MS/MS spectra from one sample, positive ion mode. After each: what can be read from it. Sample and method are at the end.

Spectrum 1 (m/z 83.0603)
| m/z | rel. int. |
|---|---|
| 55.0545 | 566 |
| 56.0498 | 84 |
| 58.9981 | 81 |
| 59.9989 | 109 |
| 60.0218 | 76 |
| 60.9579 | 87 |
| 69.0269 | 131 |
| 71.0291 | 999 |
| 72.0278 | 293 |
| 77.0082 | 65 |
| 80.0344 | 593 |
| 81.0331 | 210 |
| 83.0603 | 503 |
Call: Ion C4H7N2+, likely [M+H]+ of C4H6N2; structure open. Much of the strong signal is not assigned to this ion. tR 9.1 min.

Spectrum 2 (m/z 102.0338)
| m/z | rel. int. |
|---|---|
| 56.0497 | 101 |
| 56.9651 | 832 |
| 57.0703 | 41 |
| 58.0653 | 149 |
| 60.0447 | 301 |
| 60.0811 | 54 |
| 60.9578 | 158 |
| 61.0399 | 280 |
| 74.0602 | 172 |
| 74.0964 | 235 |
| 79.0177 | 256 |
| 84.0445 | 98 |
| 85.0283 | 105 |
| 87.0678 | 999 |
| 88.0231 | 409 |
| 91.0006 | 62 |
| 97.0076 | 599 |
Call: Not annotated. tR 9.1 min.

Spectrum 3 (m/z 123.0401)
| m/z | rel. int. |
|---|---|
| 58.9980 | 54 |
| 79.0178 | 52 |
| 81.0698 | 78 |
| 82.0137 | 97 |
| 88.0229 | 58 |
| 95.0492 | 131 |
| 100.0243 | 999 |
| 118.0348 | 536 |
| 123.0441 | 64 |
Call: Reads as magnesium adduct ion (MgC4H7N2O+). tR 9.1 min.

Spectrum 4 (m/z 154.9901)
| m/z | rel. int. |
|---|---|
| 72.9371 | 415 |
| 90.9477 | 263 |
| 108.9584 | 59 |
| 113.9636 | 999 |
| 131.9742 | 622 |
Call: Likely inorganic or metal-containing ion. tR 9.1 min.

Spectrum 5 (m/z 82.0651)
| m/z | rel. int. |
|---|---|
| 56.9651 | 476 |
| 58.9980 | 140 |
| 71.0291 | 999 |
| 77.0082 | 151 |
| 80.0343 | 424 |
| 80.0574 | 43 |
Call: The ion is C5H8N+. Another ion of the same compound would help confirm this. Much of the strong signal is not assigned to this ion. tR 9.1 min.

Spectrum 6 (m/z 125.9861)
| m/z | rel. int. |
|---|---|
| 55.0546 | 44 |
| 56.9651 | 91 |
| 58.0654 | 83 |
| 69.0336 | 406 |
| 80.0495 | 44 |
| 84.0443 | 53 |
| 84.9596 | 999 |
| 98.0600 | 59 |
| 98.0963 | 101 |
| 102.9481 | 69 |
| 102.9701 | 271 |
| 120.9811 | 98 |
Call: Reads as calcium adduct ion (CaC3H4NO2+). tR 9.1 min.

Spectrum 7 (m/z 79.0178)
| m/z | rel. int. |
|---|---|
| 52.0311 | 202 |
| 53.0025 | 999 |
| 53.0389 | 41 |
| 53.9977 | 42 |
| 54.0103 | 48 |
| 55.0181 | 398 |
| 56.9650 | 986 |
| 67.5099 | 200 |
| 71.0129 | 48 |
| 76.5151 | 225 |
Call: The ion is C5H3O+. Another ion of the same compound would help confirm this. tR 9.2 min.

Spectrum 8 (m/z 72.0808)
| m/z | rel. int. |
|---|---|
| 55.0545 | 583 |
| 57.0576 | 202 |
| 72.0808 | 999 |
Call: Ion C4H10N+, likely [M+H]+ of C4H9N; structure open. tR 9.2 min.
Candidates, with the chance of each: Pyrrolidine, C1CCNC1 as [M+H]+, p=38%; 1-amino-2-methylpropan-2-ol, CC(C)(O)CN as [M+H-H2O]+, p=5%; none of these, p=57%
Peaks: 55.0545 C4H7+ loss of NH3; 72.0808 C4H10N+ precursor

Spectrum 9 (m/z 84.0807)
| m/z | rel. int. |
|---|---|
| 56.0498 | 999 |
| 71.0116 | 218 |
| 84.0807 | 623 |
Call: Ion C5H10N+, likely [M+H]+ of C5H9N; structure open. A better scan would help confirm this. tR 9.2 min.
Candidates for C5H9N [M+H]+, with the chance of each: Pentanenitrile, CCCCC#N, p=29%; 2-Methylbutyronitrile, CCC(C)C#N, p=5%; 1-methyl-1-azaspiro[2.2]pentane, CN1CC12CC2, p=3%; none of these, p=63%
Peaks: 56.0498 C3H6N+ loss of C2H4; 84.0807 C5H10N+ precursor

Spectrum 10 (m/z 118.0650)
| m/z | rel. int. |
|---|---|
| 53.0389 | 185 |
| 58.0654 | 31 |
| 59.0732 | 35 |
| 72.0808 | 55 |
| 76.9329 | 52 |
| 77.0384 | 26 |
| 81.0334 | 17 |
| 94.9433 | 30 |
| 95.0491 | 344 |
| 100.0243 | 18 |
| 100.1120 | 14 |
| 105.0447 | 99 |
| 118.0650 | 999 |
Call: The ion is C8H8N+. tR 9.2 min.

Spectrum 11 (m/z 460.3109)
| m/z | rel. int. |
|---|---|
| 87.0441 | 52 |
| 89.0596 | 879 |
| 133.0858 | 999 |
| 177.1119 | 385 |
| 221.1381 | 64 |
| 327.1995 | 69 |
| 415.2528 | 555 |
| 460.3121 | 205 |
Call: [M+NH4]+ of C20H42O10; best candidate, uncertain: PEG-10EO, CCOCCOCCOCCOCCOCCOCCOCCOCCOCCO. Class: Organooxygen compounds. tR 9.2 min.
Candidates for C20H42O10 [M+NH4]+, with the chance of each: PEG-10EO, CCOCCOCCOCCOCCOCCOCCOCCOCCOCCO, p=54%; none of these, p=46%
Peaks: 87.0441 C4H7O2+; 89.0596 C4H9O2+; 133.0858 C6H13O3+; 177.1119 C8H17O4+; 221.1381 C10H21O5+; 415.2528 C18H39O10+ loss of C2H7N; 460.3121 C20H46NO10+ precursor

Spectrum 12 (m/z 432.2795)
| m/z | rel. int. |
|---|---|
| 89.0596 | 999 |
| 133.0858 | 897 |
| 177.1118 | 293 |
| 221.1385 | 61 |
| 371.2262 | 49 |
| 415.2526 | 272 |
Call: [M+NH4]+ of C18H38O10, probably Nonaethylene glycol, OCCOCCOCCOCCOCCOCCOCCOCCOCCO. Class: Organooxygen compounds. tR 9.2 min.
Candidates for C18H38O10 [M+NH4]+, with the chance of each: Nonaethylene glycol, OCCOCCOCCOCCOCCOCCOCCOCCOCCO, p=88%; none of these, p=12%
Peaks: 89.0596 C4H9O2+ (piece *CCOCCO); 133.0858 C6H13O3+ (piece *CCOCCOCCO); 177.1118 C8H17O4+ (piece *CCOCCOCCOCCO); 221.1385 C10H21O5+ (piece *CCOCCOCCOCCOCCO); 371.2262 C16H35O9+ (piece *OCCOCCOCCOCCOCCOCCOCCOCCO); 415.2526 C18H39O10+ loss of NH3

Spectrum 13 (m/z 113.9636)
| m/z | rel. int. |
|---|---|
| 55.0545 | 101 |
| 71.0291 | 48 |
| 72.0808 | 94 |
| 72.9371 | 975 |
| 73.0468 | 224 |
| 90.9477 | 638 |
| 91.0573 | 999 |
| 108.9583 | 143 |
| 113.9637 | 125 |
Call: Reads as iron adduct ion (FeC2H4NO+). tR 9.2 min.

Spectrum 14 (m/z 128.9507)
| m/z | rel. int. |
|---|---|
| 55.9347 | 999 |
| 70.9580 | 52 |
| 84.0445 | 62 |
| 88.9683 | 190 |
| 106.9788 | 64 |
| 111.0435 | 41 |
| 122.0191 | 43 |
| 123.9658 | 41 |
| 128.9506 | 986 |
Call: Likely inorganic or metal-containing ion. tR 9.2 min.

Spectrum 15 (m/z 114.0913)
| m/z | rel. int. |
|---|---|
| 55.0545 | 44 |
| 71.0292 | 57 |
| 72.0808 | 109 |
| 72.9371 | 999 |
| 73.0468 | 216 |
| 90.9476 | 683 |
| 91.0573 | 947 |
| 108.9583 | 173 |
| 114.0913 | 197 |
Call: The ion is C6H12NO+. A better scan would help confirm this. Much of the strong signal is not assigned to this ion. tR 9.2 min.

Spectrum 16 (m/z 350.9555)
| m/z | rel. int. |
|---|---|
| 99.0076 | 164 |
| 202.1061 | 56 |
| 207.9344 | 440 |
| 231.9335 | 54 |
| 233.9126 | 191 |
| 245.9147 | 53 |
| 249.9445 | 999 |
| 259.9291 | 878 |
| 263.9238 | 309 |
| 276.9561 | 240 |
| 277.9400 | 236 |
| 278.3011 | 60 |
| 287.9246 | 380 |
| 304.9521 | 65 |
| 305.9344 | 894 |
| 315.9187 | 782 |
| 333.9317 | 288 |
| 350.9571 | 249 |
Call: Likely inorganic or metal-containing ion. tR 9.3 min.

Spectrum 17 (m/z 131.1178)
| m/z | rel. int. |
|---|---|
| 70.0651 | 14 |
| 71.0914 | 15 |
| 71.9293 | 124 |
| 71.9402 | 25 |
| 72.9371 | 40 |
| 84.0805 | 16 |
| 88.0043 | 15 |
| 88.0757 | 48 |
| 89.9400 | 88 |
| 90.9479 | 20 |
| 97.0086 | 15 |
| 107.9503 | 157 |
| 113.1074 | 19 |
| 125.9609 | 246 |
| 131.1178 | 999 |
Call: The ion is C6H15N2O+. tR 9.3 min.

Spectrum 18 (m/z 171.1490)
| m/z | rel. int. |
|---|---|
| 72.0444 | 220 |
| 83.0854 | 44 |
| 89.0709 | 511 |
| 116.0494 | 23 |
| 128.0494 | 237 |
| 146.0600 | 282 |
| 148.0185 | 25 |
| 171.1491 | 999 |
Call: [M+H]+ of C9H18N2O; a weak lead is 3-Cyclohexyl-1,1-dimethylurea, CN(C)C(=O)NC1CCCCC1 or something close to it. tR 9.3 min.
Candidates for C9H18N2O [M+H]+, with the chance of each: 3-Cyclohexyl-1,1-dimethylurea, CN(C)C(=O)NC1CCCCC1, p=47%; none of these, p=53%
Peaks: 72.0444 C3H6NO+ loss of C6H13N; 83.0854 C6H11+ loss of C3H8N2O; 89.0709 C3H9N2O+ loss of C6H10; 171.1491 C9H19N2O+ precursor

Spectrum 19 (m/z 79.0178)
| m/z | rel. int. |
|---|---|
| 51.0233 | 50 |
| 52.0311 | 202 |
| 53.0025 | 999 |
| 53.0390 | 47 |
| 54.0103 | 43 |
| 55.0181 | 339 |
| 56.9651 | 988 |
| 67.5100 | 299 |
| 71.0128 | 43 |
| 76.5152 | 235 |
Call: The ion is C5H3O+. Another ion of the same compound would help confirm this. tR 9.3 min.

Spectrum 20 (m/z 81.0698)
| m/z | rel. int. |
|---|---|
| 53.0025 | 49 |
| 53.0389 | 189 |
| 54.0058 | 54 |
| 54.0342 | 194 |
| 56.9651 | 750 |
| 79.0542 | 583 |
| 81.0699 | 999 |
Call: The ion is C6H9+. Possibly formed in the source. tR 9.3 min.

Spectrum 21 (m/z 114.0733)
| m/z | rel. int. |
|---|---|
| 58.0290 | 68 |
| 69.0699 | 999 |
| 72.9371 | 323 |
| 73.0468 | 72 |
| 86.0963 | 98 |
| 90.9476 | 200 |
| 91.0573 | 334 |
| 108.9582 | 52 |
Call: Unassigned. tR 9.4 min.

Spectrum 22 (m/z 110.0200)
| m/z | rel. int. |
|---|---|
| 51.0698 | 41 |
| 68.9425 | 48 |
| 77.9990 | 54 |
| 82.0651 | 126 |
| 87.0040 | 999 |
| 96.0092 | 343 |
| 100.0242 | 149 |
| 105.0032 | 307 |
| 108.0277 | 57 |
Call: Reads as magnesium adduct ion (MgC2H4N3O+). tR 9.4 min.

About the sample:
Source: Homo sapiens
Run details: method: LC-MS/MS positive, data-dependent MS2 setting IE0; material: serum
Title: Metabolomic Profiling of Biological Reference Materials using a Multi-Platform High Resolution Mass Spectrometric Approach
Tags: Metabolomics, Biofluid
Repository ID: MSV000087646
